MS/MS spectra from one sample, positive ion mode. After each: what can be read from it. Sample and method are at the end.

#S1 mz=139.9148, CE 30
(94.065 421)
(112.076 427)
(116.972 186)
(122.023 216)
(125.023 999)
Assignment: Unassigned. Eluted at 3.6 min.

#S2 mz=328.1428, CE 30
(71.049 66) <C4H7O+>
(81.070 52) <C6H9+>
(93.070 49) <C7H9+>
(95.086 94) <C7H11+>
(107.086 46) <C8H11+>
(109.102 131) <C8H13+>
(111.044 44) <C6H7O2+>
(129.055 150) <C6H9O3+ loss of C6H17NO4S>
(133.101 45) <C10H13+ loss of C2H13NO7S>
(135.117 778) <C10H15+ loss of C2H11NO7S>
(149.117 126) <C7H17O3+ loss of C5H9NO4S>
(149.133 55) <C11H17+ loss of CH9NO7S>
(153.127 999) <C10H17O+ loss of C2H9NO6S>
(166.087 56) <C9H12NO2+ loss of C3H14O5S>
(175.039 39)
(177.128 123) <C12H17O+ loss of H9NO6S>
(195.138 262)
(207.065 77)
(213.149 915)
(231.159 319) <C12H23O4+ loss of H3NO3S>
(251.095 40) <C10H19O5S+ loss of C2H7NO2>
Assignment: Likely formula C12H22O7S ([M+NH4]+, ion C12H26NO7S+). Eluted at 3.6 min.

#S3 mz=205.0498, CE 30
(131.049 63) <C9H7O+ loss of C2H2O3>
(145.065 31)
(159.044 999) <C10H7O2+ loss of CH2O2>
Assignment: Tentatively 2-(2-oxochromen-8-yl)acetic acid, O=C(O)Cc1cccc2ccc(=O)oc12 (C11H8O4, [M+H]+). Eluted at 3.6 min.
Candidates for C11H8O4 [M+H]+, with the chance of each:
2-(2-oxochromen-8-yl)acetic acid, O=C(O)Cc1cccc2ccc(=O)oc12: 0.56
2-(1-oxoisochromen-3-yl)acetic acid, O=C(O)Cc1cc2ccccc2c(=O)o1: 0.04
2-(2-oxochromen-3-yl)acetic acid, O=C(O)Cc1cc2ccccc2oc1=O: 0.04
none of these: 0.36

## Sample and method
Organism: Arabidopsis thaliana
MS platform: Thermo Q Exactive HF hybrid Orbitrap
Sample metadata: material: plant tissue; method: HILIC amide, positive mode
Project: Arabidopsis Nit1 knockout metabolomics
